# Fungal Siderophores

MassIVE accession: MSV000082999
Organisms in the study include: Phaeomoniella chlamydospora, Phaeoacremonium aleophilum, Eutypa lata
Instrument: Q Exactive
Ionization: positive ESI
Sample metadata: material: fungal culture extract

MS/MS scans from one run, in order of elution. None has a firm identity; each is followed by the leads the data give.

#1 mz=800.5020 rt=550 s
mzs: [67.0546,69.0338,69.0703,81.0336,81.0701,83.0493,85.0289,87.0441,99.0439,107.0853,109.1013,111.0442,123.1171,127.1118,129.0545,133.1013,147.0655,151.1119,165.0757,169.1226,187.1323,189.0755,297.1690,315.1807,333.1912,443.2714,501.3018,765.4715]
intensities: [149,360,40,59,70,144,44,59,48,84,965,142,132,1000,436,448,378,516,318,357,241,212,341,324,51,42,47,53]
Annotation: Low-mass fragments fit 169.1226 C10H17O2+, 151.1119 C10H15O+, 147.0655 C6H11O4+, 129.0545 C6H9O3+, 127.1118 C8H15O+, 123.1171 C9H15+, 111.0442 C6H7O2+, 109.1013 C8H13+, 107.0853 C8H11+, 87.0441 C4H7O2+, 83.0493 C5H7O+, 81.0701 C6H9+, 81.0336 C5H5O+, 69.0338 C4H5O+, 67.0546 C5H7+.

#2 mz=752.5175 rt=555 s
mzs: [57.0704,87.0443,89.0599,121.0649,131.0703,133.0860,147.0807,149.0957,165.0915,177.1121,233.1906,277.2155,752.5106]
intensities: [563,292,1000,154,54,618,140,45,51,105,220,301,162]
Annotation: Likely CC(C)(C)CC(C)(C)c1ccc(OCCOCCOCCOCCOCCOCCOCCOCCOCCOCCOCCOCCO)cc1 (C38H70O13, [M+NH4]+). Likely class: Benzene and substituted derivatives.
Ranked candidates for C38H70O13 [M+NH4]+: CC(C)(C)CC(C)(C)c1ccc(OCCOCCOCCOCCOCCOCCOCCOCCOCCOCCOCCOCCO)cc1, p=0.75; CCCCCCCCc1ccc(OCCOCCOCCOCCOCCOCCOCCOCCOCCOCCOCCOCCO)cc1, p=0.04; something else, p=0.21
Annotated peaks: 57.0704 C4H9+ (piece *C(C)(C)C); 87.0443 C4H7O2+; 89.0599 C4H9O2+ (piece *CCOCCO); 121.0649 C8H9O+; 131.0703 C6H11O3+; 147.0807 C10H11O+; 149.0957 C10H13O+; 165.0915 C10H13O2+; 233.1906 C16H25O+ (piece *CCOc1ccc(C(C)(C)CC(C)(C)C)cc1); 277.2155 C18H29O2+ (piece *CCOCCOc1ccc(C(C)(C)CC(C)(C)C)cc1); 752.5106 C38H74NO13+ (precursor)

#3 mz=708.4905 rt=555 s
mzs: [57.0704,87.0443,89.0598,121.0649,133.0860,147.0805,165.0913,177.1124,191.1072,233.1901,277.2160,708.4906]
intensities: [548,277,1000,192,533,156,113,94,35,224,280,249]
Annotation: Likely Octoxynol-11, CC(C)(C)CC(C)(C)c1ccc(OCCOCCOCCOCCOCCOCCOCCOCCOCCOCCOCCO)cc1 (C36H66O12, [M+NH4]+). Likely class: Benzene and substituted derivatives.
Ranked candidates for C36H66O12 [M+NH4]+: Octoxynol-11, CC(C)(C)CC(C)(C)c1ccc(OCCOCCOCCOCCOCCOCCOCCOCCOCCOCCOCCO)cc1, p=0.76; CCCCCCCCc1ccc(OCCOCCOCCOCCOCCOCCOCCOCCOCCOCCOCCO)cc1, p=0.03; something else, p=0.21
Annotated peaks: 57.0704 C4H9+ (piece *C(C)(C)C); 87.0443 C4H7O2+; 89.0598 C4H9O2+ (piece *CCOCCO); 121.0649 C8H9O+; 147.0805 C10H11O+; 165.0913 C10H13O2+; 233.1901 C16H25O+ (piece *CCOc1ccc(C(C)(C)CC(C)(C)C)cc1); 277.2160 C18H29O2+ (piece *CCOCCOc1ccc(C(C)(C)CC(C)(C)C)cc1); 708.4906 C36H70NO12+ (precursor)

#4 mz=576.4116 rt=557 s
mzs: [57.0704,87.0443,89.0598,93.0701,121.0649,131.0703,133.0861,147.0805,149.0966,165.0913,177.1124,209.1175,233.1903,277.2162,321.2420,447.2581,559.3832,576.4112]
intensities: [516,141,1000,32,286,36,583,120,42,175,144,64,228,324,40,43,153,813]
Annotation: [M+NH4]+ of C30H54O9; best candidate, uncertain: Anapoe-X-114, CC(C)(C)CC(C)(C)c1ccc(OCCOCCOCCOCCOCCOCCOCCOCCO)cc1.
Ranked candidates for C30H54O9 [M+NH4]+: Anapoe-X-114, CC(C)(C)CC(C)(C)c1ccc(OCCOCCOCCOCCOCCOCCOCCOCCO)cc1, p=0.54; CCCCCCCCc1ccc(OCCOCCOCCOCCOCCOCCOCCOCCO)cc1, p=0.11; something else, p=0.35
Annotated peaks: 57.0704 C4H9+; 87.0443 C4H7O2+; 89.0598 C4H9O2+; 121.0649 C8H9O+; 147.0805 C10H11O+; 149.0966 C10H13O+; 165.0913 C10H13O2+; 209.1175 C12H17O3+; 233.1903 C16H25O+; 277.2162 C18H29O2+; 447.2581 C22H39O9+; 559.3832 C30H55O9+ (NH3 lost); 576.4112 C30H58NO9+ (precursor)

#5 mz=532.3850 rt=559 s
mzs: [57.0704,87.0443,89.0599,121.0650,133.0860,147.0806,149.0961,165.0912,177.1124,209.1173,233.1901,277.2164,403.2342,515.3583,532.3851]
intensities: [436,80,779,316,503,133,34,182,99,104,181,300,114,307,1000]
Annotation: Likely CC(C)(C)CC(C)(C)c1ccc(OCCOCCOCCOCCOCCOCCOCCO)cc1 (C28H50O8, [M+NH4]+). Likely class: Benzene and substituted derivatives.
Ranked candidates for C28H50O8 [M+NH4]+: CC(C)(C)CC(C)(C)c1ccc(OCCOCCOCCOCCOCCOCCOCCO)cc1, p=0.77; something else, p=0.23
Annotated peaks: 57.0704 C4H9+ (piece *C(C)(C)C); 87.0443 C4H7O2+; 121.0650 C8H9O+; 147.0806 C10H11O+; 149.0961 C10H13O+; 165.0912 C10H13O2+; 209.1173 C12H17O3+; 233.1901 C16H25O+ (piece *CCOc1ccc(C(C)(C)CC(C)(C)C)cc1); 277.2164 C18H29O2+ (piece *CCOCCOc1ccc(C(C)(C)CC(C)(C)C)cc1); 403.2342 C20H35O8+ (piece *c1ccc(OCCOCCOCCOCCOCCOCCOCCO)cc1); 515.3583 C28H51O8+ (NH3 lost); 532.3851 C28H54NO8+ (precursor)

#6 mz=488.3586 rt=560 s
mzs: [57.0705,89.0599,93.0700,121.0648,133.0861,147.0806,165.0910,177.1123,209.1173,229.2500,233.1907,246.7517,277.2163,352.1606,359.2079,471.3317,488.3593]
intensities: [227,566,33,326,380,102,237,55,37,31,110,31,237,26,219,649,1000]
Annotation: Likely CC(C)(C)CC(C)(C)c1ccc(OCCOCCOCCOCCOCCOCCO)cc1 (C26H46O7, [M+NH4]+). Likely class: Benzene and substituted derivatives.
Ranked candidates for C26H46O7 [M+NH4]+: CC(C)(C)CC(C)(C)c1ccc(OCCOCCOCCOCCOCCOCCO)cc1, p=0.78; something else, p=0.22
Annotated peaks: 57.0705 C4H9+ (piece *C(C)(C)C); 93.0700 C7H9+; 121.0648 C8H9O+; 147.0806 C10H11O+; 165.0910 C10H13O2+; 209.1173 C12H17O3+; 233.1907 C16H25O+ (piece *CCOc1ccc(C(C)(C)CC(C)(C)C)cc1); 359.2079 C18H31O7+ (piece *c1ccc(OCCOCCOCCOCCOCCOCCO)cc1); 471.3317 C26H47O7+ (NH3 lost); 488.3593 C26H50NO7+ (precursor)

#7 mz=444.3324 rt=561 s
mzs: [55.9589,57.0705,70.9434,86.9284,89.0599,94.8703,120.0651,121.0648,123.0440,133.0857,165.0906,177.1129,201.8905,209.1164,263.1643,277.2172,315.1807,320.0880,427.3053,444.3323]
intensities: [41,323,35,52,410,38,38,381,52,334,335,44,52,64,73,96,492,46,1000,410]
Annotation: Likely CC(C)(C)CC(C)(C)c1ccc(OCCOCCOCCOCCOCCO)cc1 (C24H42O6, [M+NH4]+). Likely class: Benzene and substituted derivatives.
Ranked candidates for C24H42O6 [M+NH4]+: CC(C)(C)CC(C)(C)c1ccc(OCCOCCOCCOCCOCCO)cc1, p=0.75; something else, p=0.25
Annotated peaks: 57.0705 C4H9+ (piece *C(C)(C)C); 121.0648 C8H9O+; 123.0440 C7H7O2+; 165.0906 C10H13O2+; 315.1807 C16H27O6+ (piece *c1ccc(OCCOCCOCCOCCOCCO)cc1); 427.3053 C24H43O6+ (NH3 lost); 444.3323 C24H46NO6+ (precursor)

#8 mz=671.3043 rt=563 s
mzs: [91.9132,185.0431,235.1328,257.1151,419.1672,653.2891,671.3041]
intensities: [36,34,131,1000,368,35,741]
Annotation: Tentatively TPI A, CCCCCCCc1cc(OC(=O)c2c(CCCCCCC)cc(O)cc2OC2OC(CO)C(O)C(O)C2O)cc(O)c1C(=O)O or a related isomer (C34H48O12, [M+Na]+).
Ranked candidates for C34H48O12 [M+Na]+: CCCCCCCc1cc(OC(=O)c2c(CCCCCCC)cc(O)cc2OC2OC(C(O)CO)C(O)C2O)cc(O)c1C(=O)O, p=0.22; TPI A, CCCCCCCc1cc(OC(=O)c2c(CCCCCCC)cc(O)cc2OC2OC(CO)C(O)C(O)C2O)cc(O)c1C(=O)O, p=0.16; Arenicolin B, CCCCCCCc1cc(OC(=O)c2c(CCCCCCC)cc(O)c(C3OC(CO)C(O)C(O)C3O)c2O)cc(O)c1C(=O)O, p=0.04; CCCCCCCc1cc(O)cc(O)c1C(=O)Oc1cc(CCCCCCC)c(C(=O)O)c(OC2OC(C(O)CO)C(O)C2O)c1, p=0.03; something else, p=0.55
Annotated peaks: 235.1328 C14H19O3+; 257.1151 C14H18NaO3+; 419.1672 C20H28NaO8+; 671.3041 C34H48NaO12+ (precursor)

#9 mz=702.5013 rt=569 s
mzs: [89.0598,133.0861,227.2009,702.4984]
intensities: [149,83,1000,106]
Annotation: Likely CCCCCCCCCCCC(=O)OCCOCCOCCOCCOCCOCCOCCOCCOCCOCCOCCO or a close isomer (C34H68O13, [M+NH4]+). Likely class: Fatty Acyls.
Ranked candidates for C34H68O13 [M+NH4]+: CCCCCCCCCCCC(=O)OCCOCCOCCOCCOCCOCCOCCOCCOCCOCCOCCO, p=0.75; something else, p=0.25
Annotated peaks: 89.0598 C4H9O2+; 227.2009 C14H27O2+; 702.4984 C34H72NO13+ (precursor)

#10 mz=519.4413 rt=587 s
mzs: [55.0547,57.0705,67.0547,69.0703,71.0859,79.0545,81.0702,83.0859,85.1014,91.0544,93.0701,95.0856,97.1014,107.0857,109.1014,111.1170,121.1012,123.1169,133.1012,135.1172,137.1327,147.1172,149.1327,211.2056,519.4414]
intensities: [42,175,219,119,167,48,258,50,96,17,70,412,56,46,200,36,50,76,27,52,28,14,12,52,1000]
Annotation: Ion formula probably C33H59O4+.
Annotated peaks: 55.0547 C4H7+; 57.0705 C4H9+; 67.0547 C5H7+; 69.0703 C5H9+; 71.0859 C5H11+; 79.0545 C6H7+; 81.0702 C6H9+; 83.0859 C6H11+; 85.1014 C6H13+; 91.0544 C7H7+; 93.0701 C7H9+; 95.0856 C7H11+; 97.1014 C7H13+; 107.0857 C8H11+; 109.1014 C8H13+; 111.1170 C8H15+; 121.1012 C9H13+; 123.1169 C9H15+; 135.1172 C10H15+; 137.1327 C10H17+; 211.2056 C14H27O+; 519.4414 C33H59O4+ (precursor)

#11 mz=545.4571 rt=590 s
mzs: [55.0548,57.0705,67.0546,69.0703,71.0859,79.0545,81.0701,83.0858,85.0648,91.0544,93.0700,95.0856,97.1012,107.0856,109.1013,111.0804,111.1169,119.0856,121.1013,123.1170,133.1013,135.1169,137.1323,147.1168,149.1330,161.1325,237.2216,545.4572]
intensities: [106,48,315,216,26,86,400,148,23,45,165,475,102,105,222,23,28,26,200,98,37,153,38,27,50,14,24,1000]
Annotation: Ion formula probably C35H61O4+.
Annotated peaks: 55.0548 C4H7+; 57.0705 C4H9+; 67.0546 C5H7+; 69.0703 C5H9+; 71.0859 C5H11+; 79.0545 C6H7+; 81.0701 C6H9+; 83.0858 C6H11+; 85.0648 C5H9O+; 91.0544 C7H7+; 93.0700 C7H9+; 95.0856 C7H11+; 97.1012 C7H13+; 107.0856 C8H11+; 109.1013 C8H13+; 111.0804 C7H11O+; 111.1169 C8H15+; 119.0856 C9H11+; 121.1013 C9H13+; 123.1170 C9H15+; 135.1169 C10H15+; 137.1323 C10H17+; 147.1168 C11H15+; 149.1330 C11H17+; 237.2216 C16H29O+; 545.4572 C35H61O4+ (precursor)

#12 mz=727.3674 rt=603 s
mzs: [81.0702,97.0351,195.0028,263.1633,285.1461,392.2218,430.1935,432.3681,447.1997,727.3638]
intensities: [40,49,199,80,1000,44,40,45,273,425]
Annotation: Ion formula probably C38H56NaO12+.
Ranked candidates for C38H56O12 [M+Na]+: Exophillic acid, CCCCCCCCCc1cc(OC(=O)c2c(CCCCCCCCC)cc(O)cc2OC2OC(CO)C(O)C(O)C2O)cc(O)c1C(=O)O, p=0.26; something else, p=0.74
Annotated peaks: 285.1461 C16H22NaO3+; 447.1997 C22H32NaO8+; 727.3638 C38H56NaO12+ (precursor)

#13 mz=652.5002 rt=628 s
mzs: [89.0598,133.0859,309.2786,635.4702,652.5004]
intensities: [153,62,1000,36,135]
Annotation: Tentatively CCCCCCCCC=CCCCCCCCC(=O)OCCOCCOCCOCCOCCOCCOCCOCCO or a related isomer (C34H66O10, [M+NH4]+). Likely class: Fatty Acyls.
Ranked candidates for C34H66O10 [M+NH4]+: CCCCCCCCC=CCCCCCCCC(=O)OCCOCCOCCOCCOCCOCCOCCOCCO, p=0.58; something else, p=0.42
Annotated peaks: 309.2786 C20H37O2+; 652.5004 C34H70NO10+ (precursor)

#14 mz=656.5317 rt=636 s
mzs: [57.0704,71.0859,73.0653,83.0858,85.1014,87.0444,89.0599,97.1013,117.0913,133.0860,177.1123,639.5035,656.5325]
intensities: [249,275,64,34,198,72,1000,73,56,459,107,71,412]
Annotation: Likely CCCCCCCCCCCCCCCCOCCOCCOCCOCCOCCOCCOCCOCCOCCO or a close isomer (C34H70O10, [M+NH4]+). Likely class: Organooxygen compounds.
Ranked candidates for C34H70O10 [M+NH4]+: CCCCCCCCCCCCCCCCOCCOCCOCCOCCOCCOCCOCCOCCOCCO, p=0.71; something else, p=0.29
Annotated peaks: 57.0704 C4H9+; 71.0859 C5H11+; 73.0653 C4H9O+; 85.1014 C6H13+; 87.0444 C4H7O2+; 97.1013 C7H13+; 117.0913 C6H13O2+; 639.5035 C34H71O10+ (NH3 lost); 656.5325 C34H74NO10+ (precursor)

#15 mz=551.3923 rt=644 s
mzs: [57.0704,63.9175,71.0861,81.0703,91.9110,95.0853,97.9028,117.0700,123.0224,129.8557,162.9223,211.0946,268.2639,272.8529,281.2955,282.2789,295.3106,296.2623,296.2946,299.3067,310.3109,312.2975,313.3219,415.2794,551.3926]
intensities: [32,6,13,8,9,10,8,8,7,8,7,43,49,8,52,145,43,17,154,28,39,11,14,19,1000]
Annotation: Low-mass fragments fit 117.0700 C9H9+, 95.0853 C7H11+, 71.0861 C5H11+, 57.0704 C4H9+.

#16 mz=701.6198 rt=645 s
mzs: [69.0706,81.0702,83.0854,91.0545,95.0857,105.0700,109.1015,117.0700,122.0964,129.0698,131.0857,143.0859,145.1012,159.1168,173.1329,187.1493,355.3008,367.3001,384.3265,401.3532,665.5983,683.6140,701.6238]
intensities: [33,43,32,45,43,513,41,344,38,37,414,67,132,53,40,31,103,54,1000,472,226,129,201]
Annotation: Tentatively CCCCCCC(O)CCCCCCCCCCC(=O)NCc1cccc(CNC(=O)CCCCCCCCCCC(O)CCCCCC)c1 or a related isomer (C44H80N2O4, [M+H]+). Likely class: Fatty Acyls.
Ranked candidates for C44H80N2O4 [M+H]+: CCCCCCC(O)CCCCCCCCCCC(=O)NCc1cccc(CNC(=O)CCCCCCCCCCC(O)CCCCCC)c1, p=0.53; something else, p=0.47
Annotated peaks: 81.0702 C6H9+; 91.0545 C7H7+; 95.0857 C7H11+; 105.0700 C8H9+; 109.1015 C8H13+; 117.0700 C9H9+; 131.0857 C10H11+; 143.0859 C11H11+; 145.1012 C11H13+; 159.1168 C12H15+; 173.1329 C13H17+; 355.3008 C25H39O+; 367.3001 C26H39O+; 384.3265 C26H42NO+; 401.3532 C26H45N2O+; 665.5983 C44H77N2O2+ (2 H2O lost); 701.6238 C44H81N2O4+ (precursor)

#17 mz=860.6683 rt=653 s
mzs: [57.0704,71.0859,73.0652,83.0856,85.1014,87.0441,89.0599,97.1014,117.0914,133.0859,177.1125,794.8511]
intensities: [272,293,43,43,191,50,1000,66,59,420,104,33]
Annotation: Tentatively CCCCCCCCCCCCCCCCCCOCCOCCOCCOCCOCCOCCOCCOCCOCCOCCOCCOCCOCCO or a related isomer (C44H90O14, [M+NH4]+). Likely class: Organooxygen compounds.
Ranked candidates for C44H90O14 [M+NH4]+: CCCCCCCCCCCCCCCCCCOCCOCCOCCOCCOCCOCCOCCOCCOCCOCCOCCOCCOCCO, p=0.58; something else, p=0.42
Annotated peaks: 57.0704 C4H9+; 71.0859 C5H11+; 73.0652 C4H9O+; 83.0856 C6H11+; 85.1014 C6H13+; 87.0441 C4H7O2+; 89.0599 C4H9O2+; 97.1014 C7H13+; 117.0914 C6H13O2+

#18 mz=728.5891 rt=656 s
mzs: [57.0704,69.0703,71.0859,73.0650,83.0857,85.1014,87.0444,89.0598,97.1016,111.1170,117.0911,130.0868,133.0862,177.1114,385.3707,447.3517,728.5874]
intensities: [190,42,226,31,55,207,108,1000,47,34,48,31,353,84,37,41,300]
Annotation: Tentatively CCCCCCCCCCCCCCCCCCOCCOCCOCCOCCOCCOCCOCCOCCOCCOCCO or a related isomer (C38H78O11, [M+NH4]+). Likely class: Organooxygen compounds.
Ranked candidates for C38H78O11 [M+NH4]+: CCCCCCCCCCCCCCCCCCOCCOCCOCCOCCOCCOCCOCCOCCOCCOCCO, p=0.70; something else, p=0.30
Annotated peaks: 57.0704 C4H9+; 69.0703 C5H9+; 71.0859 C5H11+; 83.0857 C6H11+; 85.1014 C6H13+; 87.0444 C4H7O2+; 97.1016 C7H13+; 117.0911 C6H13O2+; 728.5874 C38H82NO11+ (precursor)

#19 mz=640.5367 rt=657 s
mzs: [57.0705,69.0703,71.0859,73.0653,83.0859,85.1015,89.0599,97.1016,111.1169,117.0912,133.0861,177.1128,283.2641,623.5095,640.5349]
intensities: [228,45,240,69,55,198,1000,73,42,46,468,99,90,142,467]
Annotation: Tentatively CCCCCCCCCCCCCCCCCCOCCOCCOCCOCCOCCOCCOCCOCCO or a related isomer (C34H70O9, [M+NH4]+). Likely class: Organooxygen compounds.
Ranked candidates for C34H70O9 [M+NH4]+: CCCCCCCCCCCCCCCCCCOCCOCCOCCOCCOCCOCCOCCOCCO, p=0.62; something else, p=0.38
Annotated peaks: 57.0705 C4H9+; 69.0703 C5H9+; 71.0859 C5H11+; 73.0653 C4H9O+; 83.0859 C6H11+; 85.1015 C6H13+; 97.1016 C7H13+; 111.1169 C8H15+; 117.0912 C6H13O2+; 283.2641 C18H35O2+; 623.5095 C34H71O9+ (NH3 lost); 640.5349 C34H74NO9+ (precursor)
